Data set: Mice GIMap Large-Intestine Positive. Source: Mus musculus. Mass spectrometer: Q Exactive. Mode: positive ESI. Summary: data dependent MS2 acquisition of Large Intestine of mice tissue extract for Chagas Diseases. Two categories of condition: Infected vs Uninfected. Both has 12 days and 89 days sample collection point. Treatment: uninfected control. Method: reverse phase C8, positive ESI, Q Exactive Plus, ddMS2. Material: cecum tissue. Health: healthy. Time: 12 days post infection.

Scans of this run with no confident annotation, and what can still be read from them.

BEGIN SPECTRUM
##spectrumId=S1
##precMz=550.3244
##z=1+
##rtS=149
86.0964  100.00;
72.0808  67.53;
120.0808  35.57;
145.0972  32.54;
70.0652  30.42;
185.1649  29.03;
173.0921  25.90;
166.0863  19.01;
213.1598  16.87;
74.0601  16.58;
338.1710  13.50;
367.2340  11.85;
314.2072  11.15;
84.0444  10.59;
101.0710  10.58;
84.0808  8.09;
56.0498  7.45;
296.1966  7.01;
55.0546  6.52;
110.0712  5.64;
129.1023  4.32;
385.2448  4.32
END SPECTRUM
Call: C27H44N5O7+; most likely C27H43N5O7 as [M+H]+. No structure assigned. Likely class: Carboxylic acids and derivatives. (p = 0.75).
Annotated peaks: 55.0546 C4H7+; 56.0498 C3H6N+; 70.0652 C4H8N+; 72.0808 C4H10N+; 74.0601 C3H8NO+; 84.0444 C4H6NO+; 84.0808 C5H10N+; 86.0964 C5H12N+; 101.0710 C4H9N2O+; 110.0712 C5H8N3+; 120.0808 C8H10N+; 129.1023 C6H13N2O+; 145.0972 C6H13N2O2+; 166.0863 C9H12NO2+; 173.0921 C7H13N2O3+; 185.1649 C10H21N2O+; 213.1598 C11H21N2O2+; 296.1966 C15H26N3O3+; 314.2072 C15H28N3O4+; 338.1710 C16H24N3O5+; 367.2340 C18H31N4O4+; 385.2448 C18H33N4O5+

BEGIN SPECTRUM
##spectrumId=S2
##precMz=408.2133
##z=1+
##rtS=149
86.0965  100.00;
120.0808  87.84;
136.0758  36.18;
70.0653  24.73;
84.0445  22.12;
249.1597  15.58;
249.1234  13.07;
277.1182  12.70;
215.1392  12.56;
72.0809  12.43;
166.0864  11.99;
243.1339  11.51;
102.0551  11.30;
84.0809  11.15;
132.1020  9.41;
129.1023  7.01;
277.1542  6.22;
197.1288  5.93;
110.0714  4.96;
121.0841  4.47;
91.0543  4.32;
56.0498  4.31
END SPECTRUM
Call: C20H30N3O6+; most likely C20H29N3O6 as [M+H]+. No structure assigned. Likely class: Polypeptides. (p = 0.99).
Annotated peaks: 56.0498 C3H6N+; 70.0653 C4H8N+; 72.0809 C4H10N+; 84.0445 C4H6NO+; 84.0809 C5H10N+; 86.0965 C5H12N+; 91.0543 C7H7+; 102.0551 C4H8NO2+; 110.0714 C5H8N3+; 120.0808 C8H10N+; 129.1023 C6H13N2O+; 132.1020 C6H14NO2+; 136.0758 C8H10NO+; 166.0864 C9H12NO2+; 197.1288 C10H17N2O2+; 215.1392 C10H19N2O3+; 243.1339 C11H19N2O4+; 249.1234 C13H17N2O3+; 249.1597 C14H21N2O2+; 277.1182 C14H17N2O4+; 277.1542 C15H21N2O3+
Possible structures for C20H29N3O6 [M+H]+ (probability): Glu-Leu-Phe, CC(C)CC(NC(=O)C(N)CCC(=O)O)C(=O)NC(Cc1ccccc1)C(=O)O: 8%; Glu-Ile-Phe, CCC(C)C(NC(=O)C(N)CCC(=O)O)C(=O)NC(Cc1ccccc1)C(=O)O: 3%; other: 89%

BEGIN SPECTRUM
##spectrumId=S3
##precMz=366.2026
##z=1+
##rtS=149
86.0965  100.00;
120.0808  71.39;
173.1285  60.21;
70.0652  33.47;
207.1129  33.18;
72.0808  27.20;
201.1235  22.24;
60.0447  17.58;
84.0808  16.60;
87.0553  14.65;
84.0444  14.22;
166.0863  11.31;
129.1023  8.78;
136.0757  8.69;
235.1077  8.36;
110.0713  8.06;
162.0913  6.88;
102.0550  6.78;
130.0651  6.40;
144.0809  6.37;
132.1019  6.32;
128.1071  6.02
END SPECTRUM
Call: Tentatively Leu-Ser-Phe, CC(C)CC(N)C(=O)NC(CO)C(=O)NC(Cc1ccccc1)C(=O)O or a related isomer (C18H27N3O5, [M+H]+). (p = 0.52).
Annotated peaks: 60.0447 C2H6NO+; 70.0652 C4H8N+; 72.0808 C4H10N+; 84.0444 C4H6NO+; 84.0808 C5H10N+; 86.0965 C5H12N+; 87.0553 C3H7N2O+; 102.0550 C4H8NO2+; 110.0713 C5H8N3+; 120.0808 C8H10N+; 128.1071 C7H14NO+; 129.1023 C6H13N2O+; 130.0651 C9H8N+; 132.1019 C6H14NO2+; 136.0757 C8H10NO+; 144.0809 C10H10N+; 162.0913 C10H12NO+; 166.0863 C9H12NO2+; 173.1285 C8H17N2O2+; 201.1235 C9H17N2O3+; 207.1129 C11H15N2O2+; 235.1077 C12H15N2O3+

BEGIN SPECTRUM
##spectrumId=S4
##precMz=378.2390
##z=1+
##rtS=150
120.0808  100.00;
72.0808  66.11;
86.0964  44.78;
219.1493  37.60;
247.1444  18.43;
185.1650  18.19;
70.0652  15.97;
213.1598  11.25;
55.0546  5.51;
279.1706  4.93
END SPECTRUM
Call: Tentatively Phe-Leu-Val, CC(C)CC(NC(=O)C(N)Cc1ccccc1)C(=O)NC(C(=O)O)C(C)C or a related isomer (C20H31N3O4, [M+H]+). Likely class: Polypeptides. (p = 0.53).
Annotated peaks: 55.0546 C4H7+; 70.0652 C4H8N+; 72.0808 C4H10N+; 86.0964 C5H12N+; 120.0808 C8H10N+; 185.1650 C10H21N2O+; 213.1598 C11H21N2O2+; 219.1493 C13H19N2O+; 247.1444 C14H19N2O2+; 279.1706 C15H23N2O3+ loss of C5H9NO

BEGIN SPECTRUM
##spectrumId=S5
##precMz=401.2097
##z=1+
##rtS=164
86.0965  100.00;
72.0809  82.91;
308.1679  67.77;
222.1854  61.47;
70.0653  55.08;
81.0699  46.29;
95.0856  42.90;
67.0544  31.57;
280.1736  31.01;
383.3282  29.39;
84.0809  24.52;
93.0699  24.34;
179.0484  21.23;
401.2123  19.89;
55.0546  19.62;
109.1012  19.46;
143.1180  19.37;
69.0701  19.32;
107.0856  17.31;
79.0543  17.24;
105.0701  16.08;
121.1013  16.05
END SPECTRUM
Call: Ranked ion formulas (unconfirmed): C19H33N2O5S+, score 0.22. Fragments with one fitting formula: 143.1180 C7H15N2O+, 121.1013 C9H13+, 109.1012 C8H13+, 107.0856 C8H11+, 105.0701 C8H9+, 95.0856 C7H11+, 93.0699 C7H9+, 86.0965 C5H12N+, 84.0809 C5H10N+, 81.0699 C6H9+, 79.0543 C6H7+, 72.0809 C4H10N+, 70.0653 C4H8N+, 69.0701 C5H9+, 67.0544 C5H7+, 55.0546 C4H7+.

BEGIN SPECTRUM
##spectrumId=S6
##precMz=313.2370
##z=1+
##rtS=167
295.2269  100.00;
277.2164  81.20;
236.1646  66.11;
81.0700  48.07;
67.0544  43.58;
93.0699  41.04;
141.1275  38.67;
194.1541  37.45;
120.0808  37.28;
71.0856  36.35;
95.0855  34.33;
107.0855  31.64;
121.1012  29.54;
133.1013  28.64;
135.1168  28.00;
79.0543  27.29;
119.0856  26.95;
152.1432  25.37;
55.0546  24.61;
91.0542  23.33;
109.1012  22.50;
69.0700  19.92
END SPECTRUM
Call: Losses from the precursor: H2O to 295.2269, 2 H2O to 277.2164. Fragments with one fitting formula: 152.1432 C10H18N+, 141.1275 C9H17O+, 135.1168 C10H15+, 121.1012 C9H13+, 120.0808 C8H10N+, 109.1012 C8H13+, 107.0855 C8H11+, 95.0855 C7H11+, 93.0699 C7H9+, 91.0542 C7H7+, 81.0700 C6H9+, 79.0543 C6H7+, 71.0856 C5H11+, 69.0700 C5H9+, 67.0544 C5H7+, 55.0546 C4H7+.

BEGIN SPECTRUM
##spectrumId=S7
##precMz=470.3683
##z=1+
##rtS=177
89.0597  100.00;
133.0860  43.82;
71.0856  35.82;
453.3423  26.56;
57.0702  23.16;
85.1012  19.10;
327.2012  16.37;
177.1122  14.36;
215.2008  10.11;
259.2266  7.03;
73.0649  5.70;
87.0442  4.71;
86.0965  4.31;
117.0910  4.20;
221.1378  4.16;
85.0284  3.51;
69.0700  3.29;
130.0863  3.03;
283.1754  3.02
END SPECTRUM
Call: Tentatively CCCCCCCCCOCCOCCOCCOCCOCCOCCOCCO or a related isomer (C23H48O8, [M+NH4]+). Likely class: Organooxygen compounds. (p = 0.52).
Annotated peaks: 57.0702 C4H9+; 71.0856 C5H11+; 73.0649 C4H9O+; 85.1012 C6H13+; 87.0442 C4H7O2+; 89.0597 C4H9O2+; 117.0910 C6H13O2+; 133.0860 C6H13O3+; 177.1122 C8H17O4+; 215.2008 C13H27O2+; 221.1378 C10H21O5+; 327.2012 C14H31O8+; 453.3423 C23H49O8+ loss of NH3
Possible structures for C23H48O8 [M+NH4]+ (probability): CCCCCCCCCOCCOCCOCCOCCOCCOCCOCCO: 41%; CCC(C)CCCCCOCCOCCOCCOCCOCCOCCOCCO (in silico): 3%; CC(C)CCCCCCOCCOCCOCCOCCOCCOCCOCCO (in silico): 3%; other: 53%

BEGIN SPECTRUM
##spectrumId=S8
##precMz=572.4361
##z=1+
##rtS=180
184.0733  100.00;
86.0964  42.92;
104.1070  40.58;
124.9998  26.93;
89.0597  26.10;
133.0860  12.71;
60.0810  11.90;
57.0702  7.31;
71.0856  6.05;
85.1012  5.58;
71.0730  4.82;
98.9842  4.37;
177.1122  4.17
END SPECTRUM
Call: Fragments with one fitting formula: 133.0860 C6H13O3+, 104.1070 C5H14NO+, 89.0597 C4H9O2+, 86.0964 C5H12N+, 85.1012 C6H13+, 71.0856 C5H11+, 60.0810 C3H10N+, 57.0702 C4H9+.

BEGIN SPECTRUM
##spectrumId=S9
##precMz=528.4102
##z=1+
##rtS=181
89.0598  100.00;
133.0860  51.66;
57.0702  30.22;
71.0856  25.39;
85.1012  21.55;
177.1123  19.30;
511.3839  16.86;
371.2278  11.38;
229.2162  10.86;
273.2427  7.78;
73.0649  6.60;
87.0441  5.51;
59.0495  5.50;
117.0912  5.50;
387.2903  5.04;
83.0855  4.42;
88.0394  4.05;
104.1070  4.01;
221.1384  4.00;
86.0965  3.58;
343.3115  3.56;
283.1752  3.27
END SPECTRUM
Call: Likely CCCCCCCCCCOCCOCCOCCOCCOCCOCCOCCOCCO or a close isomer (C26H54O9, [M+NH4]+). Likely class: Organooxygen compounds. (p = 0.70).
Annotated peaks: 57.0702 C4H9+; 59.0495 C3H7O+; 71.0856 C5H11+; 73.0649 C4H9O+; 83.0855 C6H11+; 85.1012 C6H13+; 87.0441 C4H7O2+; 89.0598 C4H9O2+; 117.0912 C6H13O2+; 133.0860 C6H13O3+; 177.1123 C8H17O4+; 221.1384 C10H21O5+; 229.2162 C14H29O2+; 273.2427 C16H33O3+; 371.2278 C16H35O9+; 511.3839 C26H55O9+ loss of NH3
Possible structures for C26H54O9 [M+NH4]+ (probability): CCCCCCCCCCOCCOCCOCCOCCOCCOCCOCCOCCO: 70%; other: 30%

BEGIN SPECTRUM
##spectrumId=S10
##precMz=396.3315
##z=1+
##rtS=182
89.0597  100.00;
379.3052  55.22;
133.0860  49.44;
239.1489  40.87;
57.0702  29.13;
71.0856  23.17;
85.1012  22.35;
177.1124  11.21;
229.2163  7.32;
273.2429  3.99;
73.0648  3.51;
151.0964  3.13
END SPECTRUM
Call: Tentatively 2-[2-[2-[2-(2-decoxyethoxy)ethoxy]ethoxy]ethoxy]ethanol, CCCCCCCCCCOCCOCCOCCOCCOCCO or a related isomer (C20H42O6, [M+NH4]+). Likely class: Organooxygen compounds. (p = 0.52).
Annotated peaks: 57.0702 C4H9+; 71.0856 C5H11+; 85.1012 C6H13+; 89.0597 C4H9O2+; 133.0860 C6H13O3+; 177.1124 C8H17O4+; 239.1489 C10H23O6+; 379.3052 C20H43O6+ loss of NH3
Possible structures for C20H42O6 [M+NH4]+ (probability): 2-[2-[2-[2-(2-decoxyethoxy)ethoxy]ethoxy]ethoxy]ethanol, CCCCCCCCCCOCCOCCOCCOCCOCCO: 52%; CCCCC(C)CCCCOCCOCCOCCOCCOCCO: 6%; CCCCCCC(C)CCOCCOCCOCCOCCOCCO: 5%; CC(C)CCCCCCCOCCOCCOCCOCCOCCO: 4%; CCCCCC(C)CCCOCCOCCOCCOCCOCCO: 4%; other: 29%

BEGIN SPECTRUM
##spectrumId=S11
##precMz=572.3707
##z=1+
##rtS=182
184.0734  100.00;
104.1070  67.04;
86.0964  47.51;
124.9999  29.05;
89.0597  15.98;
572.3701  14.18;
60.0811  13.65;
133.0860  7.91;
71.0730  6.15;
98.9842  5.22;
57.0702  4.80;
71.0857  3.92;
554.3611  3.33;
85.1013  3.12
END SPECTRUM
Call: Tentative composition C28H56NNaO7P+. This ion alone may not settle the call. (p = 0.80).
Annotated peaks: 57.0702 C4H9+; 60.0811 C3H10N+; 86.0964 C5H12N+; 104.1070 C5H14NO+; 572.3701 C28H56NNaO7P+ precursor

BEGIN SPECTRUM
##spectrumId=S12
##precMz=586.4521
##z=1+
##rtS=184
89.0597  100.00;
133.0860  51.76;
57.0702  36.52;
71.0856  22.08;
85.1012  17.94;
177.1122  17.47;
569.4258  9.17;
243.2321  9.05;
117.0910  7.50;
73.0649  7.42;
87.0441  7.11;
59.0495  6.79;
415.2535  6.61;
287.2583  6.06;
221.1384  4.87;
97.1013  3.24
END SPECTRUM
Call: Tentatively CCCCCCCCCCCOCCOCCOCCOCCOCCOCCOCCOCCOCCO or a related isomer (C29H60O10, [M+NH4]+). (p = 0.62).
Annotated peaks: 57.0702 C4H9+; 59.0495 C3H7O+; 71.0856 C5H11+; 73.0649 C4H9O+; 85.1012 C6H13+; 87.0441 C4H7O2+; 89.0597 C4H9O2+; 117.0910 C6H13O2+; 133.0860 C6H13O3+; 177.1122 C8H17O4+; 221.1384 C10H21O5+; 243.2321 C15H31O2+; 287.2583 C17H35O3+; 415.2535 C18H39O10+; 569.4258 C29H61O10+ loss of NH3
Possible structures for C29H60O10 [M+NH4]+ (probability): CCCCCCCCCCCOCCOCCOCCOCCOCCOCCOCCOCCOCCO: 62%; other: 38%

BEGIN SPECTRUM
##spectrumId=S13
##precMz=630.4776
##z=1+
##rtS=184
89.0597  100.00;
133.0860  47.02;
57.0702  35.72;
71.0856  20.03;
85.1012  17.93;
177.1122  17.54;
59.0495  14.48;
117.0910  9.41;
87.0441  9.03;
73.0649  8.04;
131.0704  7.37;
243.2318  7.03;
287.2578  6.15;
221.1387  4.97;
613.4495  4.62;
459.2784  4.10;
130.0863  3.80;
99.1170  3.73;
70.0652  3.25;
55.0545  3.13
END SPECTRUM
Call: Tentatively CCCCCCCCCCCOCCOCCOCCOCCOCCOCCOCCOCCOCCOCCO or a related isomer (C31H64O11, [M+NH4]+). Likely class: Organooxygen compounds. (p = 0.60).
Annotated peaks: 57.0702 C4H9+; 59.0495 C3H7O+; 71.0856 C5H11+; 73.0649 C4H9O+; 85.1012 C6H13+; 87.0441 C4H7O2+; 89.0597 C4H9O2+; 117.0910 C6H13O2+; 131.0704 C6H11O3+; 133.0860 C6H13O3+; 177.1122 C8H17O4+; 221.1387 C10H21O5+; 243.2318 C15H31O2+; 287.2578 C17H35O3+; 459.2784 C20H43O11+
Possible structures for C31H64O11 [M+NH4]+ (probability): CCCCCCCCCCCOCCOCCOCCOCCOCCOCCOCCOCCOCCOCCO: 60%; other: 40%

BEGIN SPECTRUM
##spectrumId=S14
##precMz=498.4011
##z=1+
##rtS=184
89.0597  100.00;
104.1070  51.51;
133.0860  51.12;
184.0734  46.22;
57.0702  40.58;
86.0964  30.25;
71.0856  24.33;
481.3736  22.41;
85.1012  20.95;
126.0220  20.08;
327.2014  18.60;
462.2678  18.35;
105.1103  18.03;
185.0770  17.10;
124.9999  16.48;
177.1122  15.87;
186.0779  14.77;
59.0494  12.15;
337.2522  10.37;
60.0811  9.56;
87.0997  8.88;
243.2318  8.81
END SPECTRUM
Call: Losses from the precursor: NH3 to 481.3736. Fragments with one fitting formula: 133.0860 C6H13O3+, 104.1070 C5H14NO+, 89.0597 C4H9O2+, 86.0964 C5H12N+, 85.1012 C6H13+, 71.0856 C5H11+, 60.0811 C3H10N+, 59.0494 C3H7O+, 57.0702 C4H9+.

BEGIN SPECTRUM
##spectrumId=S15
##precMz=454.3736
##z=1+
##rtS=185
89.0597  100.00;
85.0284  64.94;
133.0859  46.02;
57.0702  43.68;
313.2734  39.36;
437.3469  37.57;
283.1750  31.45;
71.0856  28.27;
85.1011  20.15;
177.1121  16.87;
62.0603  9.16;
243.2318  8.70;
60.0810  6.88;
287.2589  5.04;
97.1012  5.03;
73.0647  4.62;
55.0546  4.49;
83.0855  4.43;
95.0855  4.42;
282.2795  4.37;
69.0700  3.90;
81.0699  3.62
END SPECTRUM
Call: Tentatively CCCCCCCCCCCOCCOCCOCCOCCOCCOCCO or a related isomer (C23H48O7, [M+NH4]+). (p = 0.63).
Annotated peaks: 55.0546 C4H7+; 57.0702 C4H9+; 71.0856 C5H11+; 73.0647 C4H9O+; 83.0855 C6H11+; 85.0284 C4H5O2+; 85.1011 C6H13+; 89.0597 C4H9O2+; 95.0855 C7H11+; 97.1012 C7H13+; 133.0859 C6H13O3+; 177.1121 C8H17O4+; 243.2318 C15H31O2+; 283.1750 C12H27O7+; 437.3469 C23H49O7+ loss of NH3
Possible structures for C23H48O7 [M+NH4]+ (probability): CCCCCCCCCCCOCCOCCOCCOCCOCCOCCO: 63%; other: 37%

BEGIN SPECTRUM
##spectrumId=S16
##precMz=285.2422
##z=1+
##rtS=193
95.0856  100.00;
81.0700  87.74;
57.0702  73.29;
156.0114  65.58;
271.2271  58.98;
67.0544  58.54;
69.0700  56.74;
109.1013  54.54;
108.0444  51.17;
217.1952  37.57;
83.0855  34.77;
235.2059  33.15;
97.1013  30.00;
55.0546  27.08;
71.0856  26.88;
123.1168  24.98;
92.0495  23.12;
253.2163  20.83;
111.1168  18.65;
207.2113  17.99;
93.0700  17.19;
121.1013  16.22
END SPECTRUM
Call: Losses from the precursor: CH4O to 253.2163. Fragments with one fitting formula: 123.1168 C9H15+, 111.1168 C8H15+, 109.1013 C8H13+, 97.1013 C7H13+, 95.0856 C7H11+, 83.0855 C6H11+, 81.0700 C6H9+, 71.0856 C5H11+, 69.0700 C5H9+, 67.0544 C5H7+, 57.0702 C4H9+, 55.0546 C4H7+.

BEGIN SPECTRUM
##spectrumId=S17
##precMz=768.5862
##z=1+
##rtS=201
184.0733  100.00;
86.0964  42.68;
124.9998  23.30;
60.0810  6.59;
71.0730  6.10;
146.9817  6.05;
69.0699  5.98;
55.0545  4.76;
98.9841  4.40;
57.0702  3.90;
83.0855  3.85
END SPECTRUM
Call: Tentative composition C44H83NO7P+. Likely class: Glycerophospholipids. (p = 0.85).
Annotated peaks: 55.0545 C4H7+; 60.0810 C3H10N+; 69.0699 C5H9+; 86.0964 C5H12N+; 98.9841 H4O4P+; 124.9998 C2H6O4P+; 184.0733 C5H15NO4P+

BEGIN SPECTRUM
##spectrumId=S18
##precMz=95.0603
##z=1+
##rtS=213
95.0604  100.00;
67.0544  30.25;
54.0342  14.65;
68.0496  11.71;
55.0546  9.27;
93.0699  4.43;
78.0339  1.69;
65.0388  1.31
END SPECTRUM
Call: Composition C5H7N2+; not identified further. (p = 0.99).
Annotated peaks: 54.0342 C3H4N+ loss of C2H3N; 55.0546 C4H7+ loss of CN2; 68.0496 C4H6N+ loss of HCN; 78.0339 C5H4N+ loss of NH3; 95.0604 C5H7N2+ precursor

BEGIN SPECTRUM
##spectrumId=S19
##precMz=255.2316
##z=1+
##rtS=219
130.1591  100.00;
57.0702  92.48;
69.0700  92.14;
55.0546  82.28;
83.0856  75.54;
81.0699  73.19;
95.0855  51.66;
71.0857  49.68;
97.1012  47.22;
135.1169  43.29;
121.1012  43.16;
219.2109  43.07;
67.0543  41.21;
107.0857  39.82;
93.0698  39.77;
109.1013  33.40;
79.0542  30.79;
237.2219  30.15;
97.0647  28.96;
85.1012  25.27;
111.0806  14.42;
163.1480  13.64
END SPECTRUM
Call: Composition C16H31O2+; not identified further. (p = 1.00).
Annotated peaks: 55.0546 C4H7+; 57.0702 C4H9+; 67.0543 C5H7+; 69.0700 C5H9+; 71.0857 C5H11+; 79.0542 C6H7+; 81.0699 C6H9+; 83.0856 C6H11+; 85.1012 C6H13+; 93.0698 C7H9+; 95.0855 C7H11+; 97.0647 C6H9O+; 97.1012 C7H13+; 107.0857 C8H11+; 109.1013 C8H13+; 111.0806 C7H11O+; 121.1012 C9H13+; 135.1169 C10H15+; 219.2109 C16H27+ loss of 2 H2O; 237.2219 C16H29O+ loss of H2O

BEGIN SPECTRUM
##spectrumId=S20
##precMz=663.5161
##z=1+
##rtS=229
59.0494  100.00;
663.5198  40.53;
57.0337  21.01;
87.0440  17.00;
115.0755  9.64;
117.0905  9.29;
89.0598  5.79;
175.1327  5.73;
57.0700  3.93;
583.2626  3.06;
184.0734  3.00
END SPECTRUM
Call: Ranked ion formulas (unconfirmed): C35H71N2O9+, score 0.23. Fragments with one fitting formula: 115.0755 C6H11O2+, 89.0598 C4H9O2+, 87.0440 C4H7O2+, 59.0494 C3H7O+, 57.0337 C3H5O+.

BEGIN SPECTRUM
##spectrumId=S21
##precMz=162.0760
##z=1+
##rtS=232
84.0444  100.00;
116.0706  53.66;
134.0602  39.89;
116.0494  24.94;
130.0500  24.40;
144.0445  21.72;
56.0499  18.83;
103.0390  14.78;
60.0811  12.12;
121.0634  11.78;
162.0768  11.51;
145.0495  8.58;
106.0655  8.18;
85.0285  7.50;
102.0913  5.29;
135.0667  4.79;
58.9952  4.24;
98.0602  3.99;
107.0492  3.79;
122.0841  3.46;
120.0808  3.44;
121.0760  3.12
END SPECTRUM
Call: [M+H]+ of C6H11NO4; best candidate, uncertain: Glutamic acid gamma methyl ester, COC(=O)CCC(N)C(=O)O. Likely class: Carboxylic acids and derivatives. (p = 0.64).
Annotated peaks: 56.0499 C3H6N+; 60.0811 C3H10N+; 84.0444 C4H6NO+ loss of C2H6O3; 85.0285 C4H5O2+ loss of C2H7NO2; 103.0390 C4H7O3+ loss of C2H5NO; 116.0706 C5H10NO2+ loss of CH2O2; 130.0500 C5H8NO3+ loss of CH4O; 162.0768 C6H12NO4+ precursor
Possible structures for C6H11NO4 [M+H]+ (probability): Glutamic acid gamma methyl ester, COC(=O)CCC(N)C(=O)O: 64%; other: 36%

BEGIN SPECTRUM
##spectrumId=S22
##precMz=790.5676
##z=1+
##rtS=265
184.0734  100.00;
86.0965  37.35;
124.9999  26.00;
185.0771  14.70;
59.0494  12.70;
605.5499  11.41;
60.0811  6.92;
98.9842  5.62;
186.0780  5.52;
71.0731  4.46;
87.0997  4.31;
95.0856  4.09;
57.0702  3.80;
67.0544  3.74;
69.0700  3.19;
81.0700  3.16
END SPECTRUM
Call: Tentative composition C44H82NNaO7P+. Likely class: Glycerophospholipids. (p = 0.56).
Annotated peaks: 59.0494 C3H7O+; 60.0811 C3H10N+; 86.0965 C5H12N+; 95.0856 C7H11+
